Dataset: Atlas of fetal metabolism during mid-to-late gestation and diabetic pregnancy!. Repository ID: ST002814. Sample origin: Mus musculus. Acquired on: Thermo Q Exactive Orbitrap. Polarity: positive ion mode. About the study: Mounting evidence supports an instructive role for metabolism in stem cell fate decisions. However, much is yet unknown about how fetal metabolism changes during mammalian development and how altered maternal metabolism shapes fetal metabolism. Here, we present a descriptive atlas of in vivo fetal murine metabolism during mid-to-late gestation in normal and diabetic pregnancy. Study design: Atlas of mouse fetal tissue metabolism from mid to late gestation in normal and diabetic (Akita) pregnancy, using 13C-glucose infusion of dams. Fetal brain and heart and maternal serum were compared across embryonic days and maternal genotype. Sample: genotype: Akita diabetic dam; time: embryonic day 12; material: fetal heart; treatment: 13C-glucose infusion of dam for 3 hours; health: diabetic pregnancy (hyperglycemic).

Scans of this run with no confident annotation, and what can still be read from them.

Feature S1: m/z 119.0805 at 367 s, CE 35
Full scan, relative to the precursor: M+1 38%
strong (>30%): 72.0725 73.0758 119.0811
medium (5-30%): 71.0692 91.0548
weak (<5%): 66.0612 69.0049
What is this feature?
Mass differences fit CH2O2 to 73.0758. By mass alone: 73.0758 C3H9N2+.

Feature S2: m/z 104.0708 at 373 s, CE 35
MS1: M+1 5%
strong (>30%): 58.0659 [C3H8N+ loss of CH2O2] 86.0605 [C4H8NO+ loss of H2O] 104.0710 [precursor]
medium (5-30%): 56.0505 [C3H6N+ loss of CH4O2] 57.0345 [C3H5O+ loss of CH5NO]
weak (<5%): 75.0451 [C3H7O2+ loss of CH3N] 75.9799 76.8903
Identity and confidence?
Tentatively 3-aminoisobutanoic acid, CC(CN)C(=O)O (C4H9NO2, [M+H]+). Estimated probability 0.70.
Possible structures for C4H9NO2 [M+H]+ (probability): 3-aminoisobutanoic acid, CC(CN)C(=O)O: 0.70; none of these: 0.30

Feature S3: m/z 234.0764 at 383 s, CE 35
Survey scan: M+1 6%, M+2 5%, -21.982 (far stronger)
strong (>30%): 144.9929 [C3H6NaO3S+ loss of C4H11NO] 234.0762 [precursor]
medium (5-30%): 112.0736 [C4H11NNaO+]
weak (<5%): 163.0034 173.0814 217.1071
What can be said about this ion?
Tentatively C[N+](C)(CCO)CCCS(=O)(=O)[O-] (C7H17NO4S, [M+Na]+). Likely class: Organic sulfonic acids and derivatives. Estimated probability 0.59.
Possible structures for C7H17NO4S [M+Na]+ (probability): C[N+](C)(CCO)CCCS(=O)(=O)[O-]: 0.59; none of these: 0.41

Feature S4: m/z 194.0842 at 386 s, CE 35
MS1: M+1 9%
strong (>30%): 72.0814 [C4H10N+] 123.0111 [C3H7O3S+ loss of C4H9N] 194.0844 [precursor]
medium (5-30%): 135.0440 147.0803
weak (<5%): 58.0658 70.0655 71.0735 104.8620 141.0214 141.9715 148.1117
Annotation?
Best ion formula, uncertain: C7H16NO3S+. Estimated probability 0.77.

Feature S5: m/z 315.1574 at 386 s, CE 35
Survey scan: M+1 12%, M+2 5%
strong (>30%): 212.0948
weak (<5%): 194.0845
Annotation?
Candidate ion formulas, none certain: C13H24N4O3P+ 0.26.

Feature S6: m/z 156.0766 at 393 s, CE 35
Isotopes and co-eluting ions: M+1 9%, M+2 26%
strong (>30%): 110.0715 [C5H8N3+ loss of CH2O2]
medium (5-30%): 95.0608 [C5H7N2+ loss of CH3NO2] 156.0765 [precursor]
weak (<5%): 142.0154
Which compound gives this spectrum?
Ion C6H10N3O2+, likely [M+H]+ of C6H9N3O2; structure open. Estimated probability 0.72.
Possible structures for C6H9N3O2 [M+H]+ (probability): histidine, NC(Cc1c[nH]cn1)C(=O)O: 0.38; 3-(1-Pyrazolyl)-alanine, NC(Cn1cccn1)C(=O)O: 0.04; Cc1ncc(N)n1CC(=O)O (in silico): 0.04; none of these: 0.54

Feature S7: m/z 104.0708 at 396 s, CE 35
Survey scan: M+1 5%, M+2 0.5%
strong (>30%): 58.0659 [C3H8N+ loss of CH2O2]
medium (5-30%): 86.0605 [C4H8NO+ loss of H2O] 104.0709 [precursor]
weak (<5%): 57.0343
Identity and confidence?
Likely 3-aminoisobutanoic acid, CC(CN)C(=O)O (C4H9NO2, [M+H]+). Estimated probability 0.70.
Possible structures for C4H9NO2 [M+H]+ (probability): 3-aminoisobutanoic acid, CC(CN)C(=O)O: 0.70; none of these: 0.30

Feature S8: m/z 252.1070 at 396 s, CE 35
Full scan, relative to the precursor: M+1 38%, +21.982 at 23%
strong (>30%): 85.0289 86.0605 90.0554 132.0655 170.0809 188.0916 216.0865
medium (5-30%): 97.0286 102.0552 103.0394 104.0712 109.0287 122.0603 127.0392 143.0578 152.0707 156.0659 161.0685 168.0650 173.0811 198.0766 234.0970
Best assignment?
Mass differences fit H2O to 234.0970, 2 H2O to 216.0865, CH2O2 + H2O to 188.0916, C6H10O5 to 90.0554. By mass alone: 132.0655 C5H10NO3+, 122.0603 C7H8NO+, 109.0287 C6H5O2+, 104.0712 C4H10NO2+, 103.0394 C4H7O3+, 102.0552 C4H8NO2+, 97.0286 C5H5O2+, 90.0554 C3H8NO2+, 86.0605 C4H8NO+, 85.0289 C4H5O2+.

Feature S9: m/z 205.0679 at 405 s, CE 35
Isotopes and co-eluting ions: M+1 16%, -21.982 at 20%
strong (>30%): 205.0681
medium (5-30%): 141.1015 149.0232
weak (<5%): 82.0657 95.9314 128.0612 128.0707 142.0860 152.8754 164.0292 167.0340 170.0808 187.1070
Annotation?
Best ion formula, uncertain: C6H14NaO6+.

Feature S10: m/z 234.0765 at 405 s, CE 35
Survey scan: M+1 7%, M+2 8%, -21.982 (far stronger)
strong (>30%): 144.9929 [C3H6NaO3S+ loss of C4H11NO] 234.0782 [precursor]
medium (5-30%): 112.0736 [C4H11NNaO+]
weak (<5%): 97.0293 102.0554 163.0044 [C3H8NaO4S+ loss of C4H9N] 170.0820 173.0818 188.0930 216.0872 217.1084
What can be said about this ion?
Tentatively C[N+](C)(CCO)CCCS(=O)(=O)[O-] (C7H17NO4S, [M+Na]+). Likely class: Organic sulfonic acids and derivatives. Estimated probability 0.53.
Possible structures for C7H17NO4S [M+Na]+ (probability): C[N+](C)(CCO)CCCS(=O)(=O)[O-]: 0.53; none of these: 0.47

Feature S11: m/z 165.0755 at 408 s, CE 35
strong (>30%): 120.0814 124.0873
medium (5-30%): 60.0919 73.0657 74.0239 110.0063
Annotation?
By mass alone: 73.0657 C4H9O+. The spectrum may be mixed.

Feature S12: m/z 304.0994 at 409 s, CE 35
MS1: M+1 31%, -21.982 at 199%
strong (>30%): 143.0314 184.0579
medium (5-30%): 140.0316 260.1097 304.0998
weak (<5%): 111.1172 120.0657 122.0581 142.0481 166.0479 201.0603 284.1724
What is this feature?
Mass differences fit CO2 to 260.1097.

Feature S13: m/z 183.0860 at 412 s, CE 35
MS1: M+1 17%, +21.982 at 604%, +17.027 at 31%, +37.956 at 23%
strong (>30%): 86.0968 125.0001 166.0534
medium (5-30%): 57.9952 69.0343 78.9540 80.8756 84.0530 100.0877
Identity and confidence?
By mass alone: 69.0343 C4H5O+.

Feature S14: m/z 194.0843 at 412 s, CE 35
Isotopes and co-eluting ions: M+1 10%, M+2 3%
strong (>30%): 72.0814 [C4H10N+] 123.0111 [C3H7O3S+ loss of C4H9N] 194.0845 [precursor]
medium (5-30%): 135.0437 141.0212 147.0803
weak (<5%): 58.0658 59.0499 71.0736 102.0553 112.9187 126.0051 148.1120 165.1686 176.0554
Best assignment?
Best ion formula, uncertain: C7H16NO3S+. Estimated probability 0.77.

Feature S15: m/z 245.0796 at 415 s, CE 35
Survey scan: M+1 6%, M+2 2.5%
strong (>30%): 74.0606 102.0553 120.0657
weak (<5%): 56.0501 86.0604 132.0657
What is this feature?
Candidate ion formulas, none certain: C6H17N2O6S+ 0.49. By mass alone: 120.0657 C4H10NO3+, 102.0553 C4H8NO2+, 74.0606 C3H8NO+.
